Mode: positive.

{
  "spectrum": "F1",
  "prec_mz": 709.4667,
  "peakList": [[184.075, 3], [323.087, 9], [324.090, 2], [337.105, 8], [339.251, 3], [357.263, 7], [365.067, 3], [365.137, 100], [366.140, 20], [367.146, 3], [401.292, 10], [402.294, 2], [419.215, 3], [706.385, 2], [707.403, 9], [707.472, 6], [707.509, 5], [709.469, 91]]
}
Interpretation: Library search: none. Formula candidates: C43H65O8+, score 0.12. Retention time: 8.7 min.

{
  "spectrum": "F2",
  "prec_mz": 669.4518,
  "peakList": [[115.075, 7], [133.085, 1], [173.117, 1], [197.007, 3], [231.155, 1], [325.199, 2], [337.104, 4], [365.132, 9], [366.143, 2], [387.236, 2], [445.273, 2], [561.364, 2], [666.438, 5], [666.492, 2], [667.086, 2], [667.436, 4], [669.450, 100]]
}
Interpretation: Best ion formula, uncertain: C35H67NaO8P+. Another ion of the same compound would help confirm this. Retention time: 8.9 min.

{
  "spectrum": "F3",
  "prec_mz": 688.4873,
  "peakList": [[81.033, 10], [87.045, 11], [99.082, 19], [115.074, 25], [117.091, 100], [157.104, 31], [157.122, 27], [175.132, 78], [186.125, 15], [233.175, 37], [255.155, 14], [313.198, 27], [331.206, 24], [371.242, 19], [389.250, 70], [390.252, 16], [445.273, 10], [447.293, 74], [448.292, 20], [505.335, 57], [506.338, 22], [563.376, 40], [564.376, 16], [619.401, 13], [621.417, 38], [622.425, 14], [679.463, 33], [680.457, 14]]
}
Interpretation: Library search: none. Formula candidates: C37H71NO8P+, score 0.12. Low-mass fragments fit 87.045 C4H7O2+. Retention time: 9.0 min.

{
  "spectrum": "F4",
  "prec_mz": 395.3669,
  "peakList": [[81.071, 25, "C6H9+"], [93.070, 10, "C7H9+"], [95.086, 21, "C7H11+"], [105.070, 22, "C8H9+"], [107.086, 29, "C8H11+"], [109.101, 21, "C8H13+"], [111.117, 11, "C8H15+"], [117.069, 14, "C9H9+"], [119.086, 15, "C9H11+"], [121.102, 15, "C9H13+"], [131.085, 29, "C10H11+"], [133.101, 52, "C10H13+"], [135.115, 12], [143.085, 9, "C11H11+"], [145.101, 100, "C11H13+"], [146.104, 12], [147.116, 45, "C11H15+"], [157.101, 13, "C12H13+"], [159.117, 80, "C12H15+"], [160.119, 15], [161.132, 21, "C12H17+"], [173.133, 17, "C13H17+"], [185.130, 16], [187.149, 10, "C14H19+"], [199.145, 16], [213.164, 15, "C16H21+"], [227.180, 11, "C17H23+"], [395.367, 71, "precursor"]]
}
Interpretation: Best ion formula, uncertain: C29H47+. Retention time: 9.2 min.
Ranked candidates: 0.19 Ikshusterol, CCC(CCC(C)C1CCC2C3C(O)C=C4CC(O)CCC4(C)C3CCC12C)C(C)C as [M+H-2H2O]+; 0.04 Stigmast-4-ene-3,6-diol, CCC(CCC(C)C1CCC2C3CC(O)C4=CC(O)CCC4(C)C3CCC12C)C(C)C as [M+H-2H2O]+; 0.04 CCC(CCC(C)C1CCC2C3C=CC4=CC=CCC4(C)C3CCC12C)C(C)C as [M+H]+; 0.73 none of these

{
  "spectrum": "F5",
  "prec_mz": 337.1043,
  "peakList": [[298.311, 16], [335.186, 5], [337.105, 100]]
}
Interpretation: Best ion formula, uncertain: C18H18NaO5+. A better scan would help confirm this. Retention time: 9.1 min.

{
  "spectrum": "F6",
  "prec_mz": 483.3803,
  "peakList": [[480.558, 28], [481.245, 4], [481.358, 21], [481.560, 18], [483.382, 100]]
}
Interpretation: Ion formula C30H52NaO3+; adduct and structure open. A better scan would help confirm this. Retention time: 8.6 min.

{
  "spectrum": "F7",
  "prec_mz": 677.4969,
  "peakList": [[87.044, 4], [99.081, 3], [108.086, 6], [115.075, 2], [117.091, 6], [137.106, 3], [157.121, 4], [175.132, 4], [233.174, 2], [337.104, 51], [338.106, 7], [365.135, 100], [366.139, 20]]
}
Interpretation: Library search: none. Formula candidates: C38H70NaO8+, score 0.17. Retention time: 9.0 min.

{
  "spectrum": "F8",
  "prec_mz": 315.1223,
  "peakList": [[105.033, 34, "C7H5O+"], [106.038, 3], [149.059, 100, "C9H9O2+"], [150.063, 10], [313.323, 2], [313.363, 2]]
}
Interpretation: Likely Diethylene glycol dibenzoate, O=C(OCCOCCOC(=O)c1ccccc1)c1ccccc1 or a close isomer (C18H18O5, [M+H]+). Retention time: 9.1 min.
Ranked candidates for C18H18O5 [M+H]+: 0.42 Diethylene glycol dibenzoate, O=C(OCCOCCOC(=O)c1ccccc1)c1ccccc1; 0.58 none of these

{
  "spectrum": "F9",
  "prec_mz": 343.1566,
  "peakList": [[105.007, 4], [105.034, 100, "C7H5O+"], [106.037, 10], [163.076, 85, "C10H11O2+"], [164.079, 9], [324.331, 11], [325.327, 6], [341.266, 5]]
}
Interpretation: [M+H]+ of C20H22O5; best candidate, uncertain: Di(propylene glycol) dibenzoate, CC(COCC(C)OC(=O)c1ccccc1)OC(=O)c1ccccc1. Retention time: 8.5 min.
Ranked candidates for C20H22O5 [M+H]+: 0.60 Di(propylene glycol) dibenzoate, CC(COCC(C)OC(=O)c1ccccc1)OC(=O)c1ccccc1; 0.11 2-(2-benzoyloxypropoxy)propyl benzoate, CC(COC(=O)c1ccccc1)OCC(C)OC(=O)c1ccccc1; 0.10 3-(3-benzoyloxypropoxy)propyl benzoate, O=C(OCCCOCCCOC(=O)c1ccccc1)c1ccccc1; 0.09 2-(1-benzoyloxypropan-2-yloxy)propyl benzoate, CC(COC(=O)c1ccccc1)OC(C)COC(=O)c1ccccc1; 0.10 none of these

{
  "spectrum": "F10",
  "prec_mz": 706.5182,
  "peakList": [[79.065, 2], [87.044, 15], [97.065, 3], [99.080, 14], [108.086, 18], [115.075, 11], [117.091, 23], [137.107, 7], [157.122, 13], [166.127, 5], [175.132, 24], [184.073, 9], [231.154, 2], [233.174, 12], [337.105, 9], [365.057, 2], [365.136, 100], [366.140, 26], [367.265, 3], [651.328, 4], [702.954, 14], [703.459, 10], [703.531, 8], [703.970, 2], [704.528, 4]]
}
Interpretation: Best ion formula, uncertain: C41H73NO6P+. Another ion of the same compound would help confirm this. Retention time: 9.2 min.

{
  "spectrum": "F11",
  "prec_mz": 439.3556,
  "peakList": [[95.086, 8, "C7H11+"], [109.104, 6], [121.103, 8, "C9H13+"], [137.134, 8, "C10H17+"], [149.094, 7], [149.130, 7], [159.117, 7, "C12H15+"], [163.148, 5, "C12H19+"], [215.176, 5], [233.169, 4], [233.190, 5, "C16H25O+"], [287.235, 8, "C20H31O+"], [301.219, 6, "C20H29O2+"], [439.355, 100, "precursor"]]
}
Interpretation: Best ion formula, uncertain: C30H47O2+. Retention time: 9.1 min.

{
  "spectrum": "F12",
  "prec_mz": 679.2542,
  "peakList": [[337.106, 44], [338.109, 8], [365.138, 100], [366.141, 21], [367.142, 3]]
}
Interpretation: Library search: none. Formula candidates: C40H39O10+, score 0.20. Retention time: 8.5 min.

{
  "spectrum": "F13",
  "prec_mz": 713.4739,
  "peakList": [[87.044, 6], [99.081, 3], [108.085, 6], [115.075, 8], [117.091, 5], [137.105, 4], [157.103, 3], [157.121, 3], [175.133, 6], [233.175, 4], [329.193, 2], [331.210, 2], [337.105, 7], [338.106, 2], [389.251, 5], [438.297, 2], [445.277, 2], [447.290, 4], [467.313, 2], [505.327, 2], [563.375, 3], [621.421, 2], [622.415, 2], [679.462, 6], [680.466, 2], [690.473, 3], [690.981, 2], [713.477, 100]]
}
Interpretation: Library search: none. No formula scored well. Mass differences fit C3H9NO2 to 622.415. Low-mass fragments fit 87.044 C4H7O2+. Retention time: 9.4 min.

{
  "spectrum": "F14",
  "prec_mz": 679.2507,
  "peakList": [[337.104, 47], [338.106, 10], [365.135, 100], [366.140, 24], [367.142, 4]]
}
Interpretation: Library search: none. Formula candidates: C29H43O18+, score 0.09. Retention time: 9.2 min.

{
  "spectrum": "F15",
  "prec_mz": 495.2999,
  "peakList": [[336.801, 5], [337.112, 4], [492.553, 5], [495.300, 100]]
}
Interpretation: Ion formula C29H45NaO3P+; adduct and structure open. Another ion of the same compound would help confirm this. Retention time: 9.3 min.

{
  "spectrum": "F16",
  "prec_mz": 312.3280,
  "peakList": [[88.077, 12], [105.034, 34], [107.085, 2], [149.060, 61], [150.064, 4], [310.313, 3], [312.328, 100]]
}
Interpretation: Ion formula C20H42NO+; adduct and structure open. A better scan would help confirm this. Retention time: 8.9 min.

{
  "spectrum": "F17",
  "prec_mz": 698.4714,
  "peakList": [[115.074, 7, "C6H11O2+"], [117.092, 3, "C6H13O2+"], [184.074, 3, "C5H15NO4P+"], [185.116, 2, "C10H17O3+"], [337.106, 9], [338.111, 3], [365.130, 2], [387.238, 3], [445.278, 3], [447.294, 3], [561.349, 3], [679.456, 2], [695.421, 3], [695.451, 3], [696.524, 3], [698.470, 100, "precursor"]]
}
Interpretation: Tentatively the lipid PC 30:4 (C38H68NO8P, [M+H]+). A better scan would help confirm this. Retention time: 9.1 min.

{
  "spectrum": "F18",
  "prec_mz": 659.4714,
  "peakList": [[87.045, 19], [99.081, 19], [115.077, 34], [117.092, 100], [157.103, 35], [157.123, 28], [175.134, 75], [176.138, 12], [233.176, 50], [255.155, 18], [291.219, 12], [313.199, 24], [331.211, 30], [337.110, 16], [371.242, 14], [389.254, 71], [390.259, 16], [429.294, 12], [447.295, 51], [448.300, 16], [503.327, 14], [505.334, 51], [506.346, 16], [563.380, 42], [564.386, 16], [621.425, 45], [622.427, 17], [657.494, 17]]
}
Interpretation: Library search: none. Formula candidates: C36H67O10+, score 0.33. Low-mass fragments fit 115.077 C6H11O2+, 87.045 C4H7O2+. Retention time: 8.8 min.

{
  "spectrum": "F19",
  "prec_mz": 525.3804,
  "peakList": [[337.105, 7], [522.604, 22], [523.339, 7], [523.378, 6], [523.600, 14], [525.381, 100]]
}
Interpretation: Best ion formula, uncertain: C28H54NaO7+. A better scan would help confirm this. Retention time: 8.6 min.

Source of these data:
Species: Homo sapiens
Instrument: maXis
Preparation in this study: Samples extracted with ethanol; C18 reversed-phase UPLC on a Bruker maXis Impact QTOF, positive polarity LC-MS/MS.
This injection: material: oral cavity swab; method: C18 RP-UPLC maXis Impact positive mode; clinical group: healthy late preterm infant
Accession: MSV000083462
